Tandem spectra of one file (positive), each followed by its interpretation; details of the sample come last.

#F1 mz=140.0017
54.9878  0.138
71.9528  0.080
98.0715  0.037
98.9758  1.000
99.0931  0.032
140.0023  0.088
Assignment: Reads as inorganic or metal-containing ion. Retention 2.5 min.

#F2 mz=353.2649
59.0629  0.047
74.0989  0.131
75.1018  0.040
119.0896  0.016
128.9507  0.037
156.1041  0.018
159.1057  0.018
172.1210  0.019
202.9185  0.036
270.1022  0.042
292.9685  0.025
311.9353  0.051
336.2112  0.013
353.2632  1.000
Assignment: Ion formula C19H38NaO4+; adduct and structure open. This ion alone may not settle the call. Retention 2.7 min.

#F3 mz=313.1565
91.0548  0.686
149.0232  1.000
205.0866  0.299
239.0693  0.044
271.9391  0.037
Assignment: Tentative formulas, best first: C16H26O4P+ 0.54; C18H21N2O3+ 0.28. If right, neutral C16H25O4P, [M+H]+. By mass alone: 91.0548 C7H7+. Retention 2.8 min.

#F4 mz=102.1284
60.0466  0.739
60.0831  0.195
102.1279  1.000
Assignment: Best ion formula, uncertain: C6H16N+. Retention 2.9 min.

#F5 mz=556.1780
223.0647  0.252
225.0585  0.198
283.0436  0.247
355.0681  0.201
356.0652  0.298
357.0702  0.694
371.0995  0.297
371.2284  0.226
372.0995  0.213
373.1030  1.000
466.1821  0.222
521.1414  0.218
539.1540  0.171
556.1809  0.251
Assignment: Losses from the precursor: NH3 to 539.1540, H2O + NH3 to 521.1414. Retention 3.1 min.

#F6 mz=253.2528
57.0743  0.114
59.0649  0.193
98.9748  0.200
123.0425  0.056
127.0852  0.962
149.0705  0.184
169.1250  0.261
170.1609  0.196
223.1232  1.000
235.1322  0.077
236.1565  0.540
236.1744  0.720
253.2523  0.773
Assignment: Best ion formula, uncertain: C17H33O+. May be an in-source fragment. Retention 3.2 min.

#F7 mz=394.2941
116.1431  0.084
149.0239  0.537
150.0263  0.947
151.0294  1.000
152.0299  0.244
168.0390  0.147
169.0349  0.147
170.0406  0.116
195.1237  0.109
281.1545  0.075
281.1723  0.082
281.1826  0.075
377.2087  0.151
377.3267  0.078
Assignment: By mass alone: 168.0390 C6H6N3O3+, 116.1431 C7H18N+. Retention 3.7 min.

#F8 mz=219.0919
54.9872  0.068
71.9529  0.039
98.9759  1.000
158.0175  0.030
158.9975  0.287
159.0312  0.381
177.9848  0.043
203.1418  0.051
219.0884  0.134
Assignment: Reads as metal adduct ion. Retention 4.2 min.

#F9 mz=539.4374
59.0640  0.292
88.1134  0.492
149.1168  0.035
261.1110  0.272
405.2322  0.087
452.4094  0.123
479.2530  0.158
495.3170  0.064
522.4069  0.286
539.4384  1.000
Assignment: Best ion formula, uncertain: C31H59N2O5+. This ion alone may not settle the call. Retention 5.5 min.

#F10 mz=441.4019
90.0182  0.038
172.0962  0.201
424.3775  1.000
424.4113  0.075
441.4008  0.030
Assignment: Tentative formulas, best first: C26H53N2O3+ 0.72. If right, neutral C26H52N2O3, [M+H]+. If C26H53N2O3+: assigned ions: 424.3775 C26H50NO3+, 172.0962 C8H14NO3+. Losses from the precursor: NH3 to 424.3775. Retention 5.8 min.

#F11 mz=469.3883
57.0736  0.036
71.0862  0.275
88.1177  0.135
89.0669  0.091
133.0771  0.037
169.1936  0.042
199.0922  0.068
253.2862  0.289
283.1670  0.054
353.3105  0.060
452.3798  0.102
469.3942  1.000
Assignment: Ion formula C28H53O5+; adduct and structure open. This ion alone may not settle the call. Retention 5.8 min.

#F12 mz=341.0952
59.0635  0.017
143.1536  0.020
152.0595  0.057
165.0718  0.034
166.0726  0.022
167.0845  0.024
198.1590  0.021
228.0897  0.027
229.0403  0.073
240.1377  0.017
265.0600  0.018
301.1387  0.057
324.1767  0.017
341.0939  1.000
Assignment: Likely formula C19H17O4P ([M+H]+, ion C19H18O4P+). Retention 6.4 min.

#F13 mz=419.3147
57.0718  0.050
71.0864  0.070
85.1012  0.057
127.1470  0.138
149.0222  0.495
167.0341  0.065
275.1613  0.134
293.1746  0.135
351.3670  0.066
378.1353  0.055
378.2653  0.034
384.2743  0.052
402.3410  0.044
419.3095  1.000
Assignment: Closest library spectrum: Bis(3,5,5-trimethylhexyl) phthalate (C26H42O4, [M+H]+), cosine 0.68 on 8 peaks; too weak to name it. Tentative formulas, best first: C26H43O4+ 0.60. If C26H43O4+: fragments: 293.1746 C17H25O4+, 167.0341 C8H7O4+, 149.0222 C8H5O3+, 127.1470 C9H19+, 85.1012 C6H13+, 71.0864 C5H11+. Retention 6.4 min.

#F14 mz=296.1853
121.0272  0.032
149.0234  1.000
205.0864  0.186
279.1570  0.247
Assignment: [M+NH4]+ of C16H22O4; probably Dibutyl phthalate, CCCCOC(=O)c1ccccc1C(=O)OCCCC or a near isomer. Class: Benzene and substituted derivatives. Retention 6.4 min.
Possible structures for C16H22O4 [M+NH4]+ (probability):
- 0.45 Dibutyl phthalate, CCCCOC(=O)c1ccccc1C(=O)OCCCC
- 0.03 Diisobutyl phthalate, CC(C)COC(=O)c1ccccc1C(=O)OCC(C)C
- 0.52 something else
Fragment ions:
- 149.0234 C8H5O3+ loss of C8H21NO
- 279.1570 C16H23O4+ loss of NH3

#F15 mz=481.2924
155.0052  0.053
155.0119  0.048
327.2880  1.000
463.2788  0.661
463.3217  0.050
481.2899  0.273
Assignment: Tentatively the lipid LPG 17:0 (C23H47O9P, [M+H-H2O]+). Retention 6.5 min.
Fragment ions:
- 327.2880 C20H39O3+ loss of C3H7O5P
- 463.2788 C23H44O7P+ loss of H2O
- 481.2899 C23H46O8P+ (precursor)

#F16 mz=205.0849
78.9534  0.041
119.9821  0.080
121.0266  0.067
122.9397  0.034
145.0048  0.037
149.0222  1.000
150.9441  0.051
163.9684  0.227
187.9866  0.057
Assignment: [M+H-H2O]+ of C12H14O4; a weak lead is Monobutyl phthalate, CCCCOC(=O)c1ccccc1C(=O)O or something close to it. Class: Benzene and substituted derivatives. Retention 6.7 min.
Possible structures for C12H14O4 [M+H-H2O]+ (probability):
- 0.20 Monobutyl phthalate, CCCCOC(=O)c1ccccc1C(=O)O
- 0.80 something else
Fragment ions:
- 149.0222 C8H5O3+ loss of C4H8

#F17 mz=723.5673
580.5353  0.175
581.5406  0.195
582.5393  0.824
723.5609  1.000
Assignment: Tentative formulas, best first: C43H80O6P+ 0.27. Retention 7.3 min.

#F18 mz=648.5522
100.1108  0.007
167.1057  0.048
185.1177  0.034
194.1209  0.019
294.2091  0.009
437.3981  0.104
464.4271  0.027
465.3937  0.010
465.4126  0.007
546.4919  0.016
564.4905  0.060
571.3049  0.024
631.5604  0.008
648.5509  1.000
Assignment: By mass alone: 100.1108 C6H14N+. Retention 7.4 min.

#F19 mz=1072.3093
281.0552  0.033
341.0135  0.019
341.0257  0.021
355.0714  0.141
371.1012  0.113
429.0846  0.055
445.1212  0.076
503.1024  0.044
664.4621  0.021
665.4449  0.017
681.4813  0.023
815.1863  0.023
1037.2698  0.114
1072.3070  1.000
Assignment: Reads as siloxane background ion. Retention 7.7 min.

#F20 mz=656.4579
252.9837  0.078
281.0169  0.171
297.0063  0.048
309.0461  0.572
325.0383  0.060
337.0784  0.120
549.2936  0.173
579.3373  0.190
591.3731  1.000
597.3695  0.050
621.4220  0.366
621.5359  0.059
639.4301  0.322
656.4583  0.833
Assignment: Losses from the precursor: NH3 to 639.4301, H2O + NH3 to 621.4220. Retention 7.9 min.

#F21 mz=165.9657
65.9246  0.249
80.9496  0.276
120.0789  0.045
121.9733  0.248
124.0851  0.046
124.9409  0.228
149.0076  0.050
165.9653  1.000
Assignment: Reads as inorganic or metal-containing ion. Retention 8.9 min.

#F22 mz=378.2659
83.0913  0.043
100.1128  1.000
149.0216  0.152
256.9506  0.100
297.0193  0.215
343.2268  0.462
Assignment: Tentative formulas, best first: C22H36NO4+ 0.11. Losses from the precursor: H2O + NH3 to 343.2268. By mass alone: 100.1128 C6H14N+. Retention 9.2 min.

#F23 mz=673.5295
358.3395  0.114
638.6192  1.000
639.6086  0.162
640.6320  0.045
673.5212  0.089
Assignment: Reads as inorganic or metal-containing ion. Retention 9.3 min.

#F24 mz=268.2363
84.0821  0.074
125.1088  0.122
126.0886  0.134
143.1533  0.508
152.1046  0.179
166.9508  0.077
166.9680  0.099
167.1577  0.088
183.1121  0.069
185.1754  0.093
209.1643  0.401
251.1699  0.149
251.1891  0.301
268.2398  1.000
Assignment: Losses from the precursor: C3H9N to 209.1643. By mass alone: 143.1533 C8H19N2+. Retention 9.5 min.

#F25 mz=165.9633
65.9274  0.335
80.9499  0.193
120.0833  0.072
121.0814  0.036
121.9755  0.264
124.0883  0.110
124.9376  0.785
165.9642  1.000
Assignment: Reads as inorganic or metal-containing ion. Retention 9.5 min.

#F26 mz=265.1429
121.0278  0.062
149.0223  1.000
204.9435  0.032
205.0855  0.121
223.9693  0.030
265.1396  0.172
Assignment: [M+H]+ of C15H20O4; a weak lead is CCCCOC(=O)c1ccccc1C(=O)OCCC or something close to it. Retention 9.6 min.
Possible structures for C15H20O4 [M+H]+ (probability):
- 0.26 CCCCOC(=O)c1ccccc1C(=O)OCCC
- 0.74 something else
Fragment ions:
- 121.0278 C7H5O2+ loss of C8H16O2
- 149.0223 C8H5O3+ loss of C7H16O
- 205.0855 C12H13O3+ loss of C3H8O

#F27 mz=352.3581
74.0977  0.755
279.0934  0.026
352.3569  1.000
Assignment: Best ion formula, uncertain: C23H46NO+. Class: Fatty Acyls. Retention 9.7 min.
Fragment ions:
- 74.0977 C4H12N+
- 352.3569 C23H46NO+ (precursor)

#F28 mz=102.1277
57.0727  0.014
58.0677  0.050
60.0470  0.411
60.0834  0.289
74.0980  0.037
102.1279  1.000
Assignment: Best ion formula, uncertain: C6H16N+. Retention 9.8 min.

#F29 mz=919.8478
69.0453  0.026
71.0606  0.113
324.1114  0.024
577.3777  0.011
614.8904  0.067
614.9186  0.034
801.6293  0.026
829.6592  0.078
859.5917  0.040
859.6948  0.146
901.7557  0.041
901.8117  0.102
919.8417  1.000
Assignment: Ion formula C58H112NO6+; adduct and structure open. What was isolated is the M+1 isotope of that ion. Retention 10.9 min.

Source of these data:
Sample metadata: material: lipid standard mixture; run type: standard; method: positive mode QTOF lipidomics
Title: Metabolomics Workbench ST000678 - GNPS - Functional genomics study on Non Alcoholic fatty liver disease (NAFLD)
